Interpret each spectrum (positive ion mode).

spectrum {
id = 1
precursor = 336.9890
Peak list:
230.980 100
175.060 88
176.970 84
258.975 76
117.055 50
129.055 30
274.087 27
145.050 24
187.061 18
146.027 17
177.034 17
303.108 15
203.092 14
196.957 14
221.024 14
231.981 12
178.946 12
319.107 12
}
Likely inorganic or metal-containing ion. This scan alone may not settle the call. (p = 0.78). Observed at 2.2 min.

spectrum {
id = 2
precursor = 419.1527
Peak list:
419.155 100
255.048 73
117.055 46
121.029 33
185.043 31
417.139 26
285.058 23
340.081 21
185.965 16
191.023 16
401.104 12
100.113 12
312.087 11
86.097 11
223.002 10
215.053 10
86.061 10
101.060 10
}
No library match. Formula: undetermined. Small ions: 117.055 C5H9O3+, 101.060 C5H9O2+, 100.113 C6H14N+, 86.097 C5H12N+, 86.061 C4H8NO+. Commonly read as 86.097 (leucine or isoleucine immonium), though other structures fit. Observed at 2.2 min.

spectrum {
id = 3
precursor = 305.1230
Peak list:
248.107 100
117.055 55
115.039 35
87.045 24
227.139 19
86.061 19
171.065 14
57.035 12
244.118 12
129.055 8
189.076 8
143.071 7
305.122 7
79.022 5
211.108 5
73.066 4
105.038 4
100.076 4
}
Tentative composition C13H21O8+. Another ion of the same compound would help confirm this. Much of the strong signal is not assigned to this ion. Observed at 2.2 min.

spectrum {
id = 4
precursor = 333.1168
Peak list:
165.091 100 = C10H13O2+
117.055 32 = C5H9O3+
333.115 30
86.061 28
243.048 27
315.105 25
331.100 23
145.050 23 = C6H9O4+
115.039 20 = C5H7O3+
189.076 15 = C8H13O5+
100.113 14
87.045 13 = C4H7O2+
57.035 13 = C3H5O+
208.996 13
73.066 13 = C4H9O+
215.054 12
331.137 11
256.980 11
}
Tentative composition C14H21O9+. This scan alone may not settle the call. (p = 0.77). Observed at 2.2 min.

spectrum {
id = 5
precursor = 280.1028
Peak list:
117.055 100 = C5H9O3+
245.066 92 = C10H13O7+
136.076 75
145.050 68 = C6H9O4+
115.076 56 = C6H11O2+
199.060 47 = C9H11O5+
101.024 46 = C4H5O3+
218.081 44
165.055 34 = C9H9O3+
185.045 29 = C8H9O5+
130.050 26
79.022 22
227.055 17 = C10H11O6+
182.081 17 = C9H12NO3+
57.035 16 = C3H5O+
129.055 15 = C6H9O3+
73.066 15 = C4H9O+
175.060 15 = C7H11O5+
}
Tentative composition C10H18NO8+. (p = 0.82). Observed at 2.2 min.

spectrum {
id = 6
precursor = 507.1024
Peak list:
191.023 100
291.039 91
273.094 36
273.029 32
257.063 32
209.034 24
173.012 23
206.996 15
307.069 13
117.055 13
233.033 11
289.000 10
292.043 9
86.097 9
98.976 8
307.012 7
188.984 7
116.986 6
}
Likely iron adduct ion: FeC16H27N4O11+. (p = 0.73). Observed at 2.2 min.

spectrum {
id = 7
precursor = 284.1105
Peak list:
284.111 100 = C11H19NNaO6+ precursor
168.063 53 = C6H11NNaO3+
134.979 17
117.055 15 = C5H9O3+
152.989 13
136.076 12 = C8H10NO+
151.073 7 = C7H12NaO2+
218.081 6
165.055 6 = C9H9O3+
143.071 5
212.993 5
101.024 4 = C4H5O3+
169.067 4
169.011 4 = C5H6NaO5+
86.097 4 = C5H12N+
211.109 3
224.089 3 = C9H15NNaO4+
137.079 3
}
Tentative composition C11H19NNaO6+. Another ion of the same compound would help confirm this. (p = 0.86). Observed at 2.2 min.

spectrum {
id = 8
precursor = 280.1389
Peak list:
136.076 100
117.055 98 = C5H9O3+
245.066 82
145.050 61 = C6H9O4+
218.081 57
101.024 48 = C4H5O3+
165.055 46 = C9H9O3+
115.076 38 = C6H11O2+
199.060 38 = C9H11O5+
185.045 23 = C8H9O5+
182.082 21 = C9H12NO3+
130.050 19
120.081 18
57.035 16 = C3H5O+
79.022 15
227.055 14
175.060 13 = C7H11O5+
129.055 13 = C6H9O3+
}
Tentative composition C11H22NO7+. This scan alone may not settle the call. (p = 0.88). Observed at 2.2 min.

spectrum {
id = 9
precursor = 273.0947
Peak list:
151.073 100 = C7H12NaO2+
273.095 72 = C10H18NaO7+ precursor
115.037 52 = C3H8NaO3+
253.141 27
73.066 24 = C4H9O+
211.094 23 = C9H16NaO4+
101.060 23 = C5H9O2+
101.024 23 = C4H5O3+
129.055 20 = C6H9O3+
145.050 20 = C6H9O4+
117.055 19 = C5H9O3+
232.064 18
86.061 18
197.129 16
72.082 14
139.075 13 = C8H11O2+
160.097 12
57.035 12 = C3H5O+
}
Ion C10H18NaO7+, likely [M+Na]+ of C10H18O7; structure open. Another ion of the same compound would help confirm this. (p = 0.88). Observed at 2.2 min.

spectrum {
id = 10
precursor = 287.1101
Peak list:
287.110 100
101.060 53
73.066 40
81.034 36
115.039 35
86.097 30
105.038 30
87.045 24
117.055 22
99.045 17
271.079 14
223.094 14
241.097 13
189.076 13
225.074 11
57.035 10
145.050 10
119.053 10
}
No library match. Formula: undetermined. Mass differences fit CH2O2 + H2O to 223.094. Small ions: 117.055 C5H9O3+, 115.039 C5H7O3+, 101.060 C5H9O2+, 99.045 C5H7O2+, 87.045 C4H7O2+, 86.097 C5H12N+, 81.034 C5H5O+. Commonly read as 86.097 (leucine or isoleucine immonium), though other structures fit. Observed at 2.2 min.

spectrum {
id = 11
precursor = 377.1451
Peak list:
243.088 100
377.145 100 = C17H21N4O6+ precursor
117.055 36 = C5H9O3+
201.056 27 = C12H9O3+
320.092 17
79.022 16
107.050 14 = C7H7O+
244.091 14
99.045 14 = C5H7O2+
151.039 13 = C8H7O3+
202.985 13
375.123 13
57.035 12
81.035 10 = C5H5O+
359.135 10 = C17H19N4O5+
196.992 9
101.061 8 = C5H9O2+
145.050 8 = C6H9O4+
}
[M+H]+ of C17H20N4O6; best candidate, uncertain: Riboflavin, Cc1cc2nc3c(=O)[nH]c(=O)nc-3n(CC(O)C(O)C(O)CO)c2cc1C. (p = 0.62). Observed at 2.3 min.
Candidates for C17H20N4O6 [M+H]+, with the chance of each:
  Riboflavin, Cc1cc2nc3c(=O)[nH]c(=O)nc-3n(CC(O)C(O)C(O)CO)c2cc1C (62%)
  Cc1ccc2c(nc3c(=O)[nH]c(=O)nc-3n2CC(O)C(O)C(O)CO)c1C (13%)
  Cc1cc2nc(-c3nnco3)c(=O)n(CC(O)C(O)C(O)CO)c2cc1C (4%)
  something else (21%)

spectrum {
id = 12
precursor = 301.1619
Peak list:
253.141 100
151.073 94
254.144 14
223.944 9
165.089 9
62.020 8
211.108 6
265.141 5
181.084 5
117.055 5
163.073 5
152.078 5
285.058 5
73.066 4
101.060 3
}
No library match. Formula: undetermined. Small ions: 117.055 C5H9O3+. Observed at 2.3 min.

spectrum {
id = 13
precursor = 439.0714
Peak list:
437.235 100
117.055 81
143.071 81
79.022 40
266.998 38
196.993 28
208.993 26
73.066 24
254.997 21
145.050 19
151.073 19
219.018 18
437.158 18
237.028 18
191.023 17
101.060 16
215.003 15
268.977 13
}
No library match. Formula: undetermined. Small ions: 117.055 C5H9O3+, 101.060 C5H9O2+, 73.066 C4H9O+. Observed at 2.3 min.

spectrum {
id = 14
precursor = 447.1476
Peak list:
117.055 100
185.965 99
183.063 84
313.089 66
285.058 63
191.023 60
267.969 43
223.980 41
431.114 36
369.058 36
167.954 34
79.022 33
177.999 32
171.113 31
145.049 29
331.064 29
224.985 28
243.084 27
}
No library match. Formula: undetermined. Small ions: 117.055 C5H9O3+. Observed at 2.3 min.

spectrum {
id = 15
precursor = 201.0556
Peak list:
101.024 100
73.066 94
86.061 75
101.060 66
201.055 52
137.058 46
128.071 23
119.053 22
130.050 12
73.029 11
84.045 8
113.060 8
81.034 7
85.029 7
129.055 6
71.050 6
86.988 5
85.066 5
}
Tentative composition C12H9O3+. May be an in-source fragment. Observed at 2.3 min.

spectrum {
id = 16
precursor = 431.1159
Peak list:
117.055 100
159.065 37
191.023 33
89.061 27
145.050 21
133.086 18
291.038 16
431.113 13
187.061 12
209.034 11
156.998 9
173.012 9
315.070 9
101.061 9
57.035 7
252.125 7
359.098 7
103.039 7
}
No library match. Formula: undetermined. Small ions: 133.086 C6H13O3+, 117.055 C5H9O3+, 103.039 C4H7O3+, 101.061 C5H9O2+, 89.061 C4H9O2+. Commonly read as 133.086 (polyethylene glycol unit), 89.061 (polyethylene glycol unit), though other structures fit. Observed at 2.3 min.

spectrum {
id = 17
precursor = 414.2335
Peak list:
117.055 100 = C5H9O3+
145.050 24 = C6H9O4+
101.060 22 = C5H9O2+
187.061 18 = C8H11O5+
57.035 14
143.070 13
79.022 11
159.066 11 = C7H11O4+
115.076 9 = C6H11O2+
73.066 9 = C4H9O+
118.058 8
256.080 8
86.061 8
86.097 8
89.060 7 = C4H9O2+
245.066 6
99.045 6 = C5H7O2+
103.039 6 = C4H7O3+
}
Tentative composition C17H36NO10+. (p = 0.72). Observed at 2.3 min.

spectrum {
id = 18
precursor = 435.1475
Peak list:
435.146 100 = C16H28NaO12+ precursor
227.053 58 = C8H12NaO6+
201.056 24 = C12H9O3+
185.043 22 = C6H10NaO5+
117.055 18 = C5H9O3+
191.023 16
257.063 12 = C9H14NaO7+
157.047 11 = C5H10NaO4+
151.073 7 = C7H12NaO2+
79.022 6
137.058 6 = C6H10NaO2+
291.037 5
115.037 5 = C3H8NaO3+
228.057 5
319.101 5 = C11H20NaO9+
73.066 4 = C4H9O+
163.073 4 = C8H12NaO2+
419.151 4
}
Tentative composition C16H28NaO12+. (p = 0.53). Observed at 2.3 min.

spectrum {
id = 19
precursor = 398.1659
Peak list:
117.055 100 = C5H9O3+
145.050 63 = C6H9O4+
79.022 40
143.071 28
101.061 25 = C5H9O2+
129.055 23 = C6H9O3+
73.066 23 = C4H9O+
57.035 19 = C3H5O+
159.065 18 = C7H11O4+
175.060 18 = C7H11O5+
345.117 17
99.045 15 = C5H7O2+
81.034 14 = C5H5O+
187.060 14 = C8H11O5+
191.056 13 = C7H11O6+
101.024 12 = C4H5O3+
103.040 12 = C4H7O3+
193.003 12
}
Tentative composition C15H28NO11+. (p = 0.75). Observed at 2.3 min.

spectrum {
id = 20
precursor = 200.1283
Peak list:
86.061 100 = C4H8NO+
128.071 35 = C6H10NO2+
101.024 14 = C4H5O3+
73.066 12 = C4H9O+
200.128 12 = C10H18NO3+ precursor
101.060 9 = C5H9O2+
137.058 6
87.064 5
146.081 4
119.053 3
84.082 3
}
Tentative composition C10H18NO3+. (p = 0.65). Observed at 2.3 min.

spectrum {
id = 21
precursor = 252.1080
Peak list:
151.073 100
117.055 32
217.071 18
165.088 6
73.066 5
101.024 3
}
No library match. Formula: undetermined. Mass differences fit H2O + NH3 to 217.071. Small ions: 117.055 C5H9O3+. Observed at 2.3 min.

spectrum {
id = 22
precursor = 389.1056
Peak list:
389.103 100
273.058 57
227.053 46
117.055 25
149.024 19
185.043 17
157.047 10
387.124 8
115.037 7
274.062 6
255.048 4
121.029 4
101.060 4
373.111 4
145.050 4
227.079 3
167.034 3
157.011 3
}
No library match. Formula candidates: C14H22NaO11+, score 0.32. Mass differences fit C6H10O5 to 227.053. Small ions: 117.055 C5H9O3+, 101.060 C5H9O2+. Observed at 2.3 min.

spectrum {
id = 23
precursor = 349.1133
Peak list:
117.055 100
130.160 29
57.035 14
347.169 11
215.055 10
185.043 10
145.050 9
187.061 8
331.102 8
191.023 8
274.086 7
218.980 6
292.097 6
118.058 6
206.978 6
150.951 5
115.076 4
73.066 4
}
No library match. Formula: undetermined. Small ions: 130.160 C8H20N+, 117.055 C5H9O3+. Observed at 2.3 min.

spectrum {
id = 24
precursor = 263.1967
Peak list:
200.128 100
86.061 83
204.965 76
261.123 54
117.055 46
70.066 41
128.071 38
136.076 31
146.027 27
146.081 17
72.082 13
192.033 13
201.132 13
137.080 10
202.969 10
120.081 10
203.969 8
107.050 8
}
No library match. Formula: undetermined. Small ions: 146.081 C6H12NO3+, 117.055 C5H9O3+, 86.061 C4H8NO+. Observed at 2.3 min.

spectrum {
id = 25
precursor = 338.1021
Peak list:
262.086 100 = C17H12NO2+
234.091 83 = C16H12NO+
117.055 73 = C5H9O3+
230.980 42
176.970 31
258.975 26
178.946 22
263.090 20
261.123 18
187.060 17
196.957 17
274.086 17 = C18H12NO2+
145.050 17 = C6H9O4+
189.077 15
115.076 15
235.095 15
171.065 14
159.065 14
}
Ion C19H16NO5+, likely [M+H]+ of C19H15NO5; structure open. (p = 0.87). Observed at 2.3 min.

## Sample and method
Organism or sample type: Fusarium fujikuroi
Instrument: Q Exactive
Study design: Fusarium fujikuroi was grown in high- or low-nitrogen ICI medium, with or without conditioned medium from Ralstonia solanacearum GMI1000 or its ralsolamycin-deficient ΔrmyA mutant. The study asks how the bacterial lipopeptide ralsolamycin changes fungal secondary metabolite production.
Medium: high-nitrogen ICI medium (60 mM NH4NO3)
Material: culture extract
Treatment: unconditioned medium control
Project: Fusarium
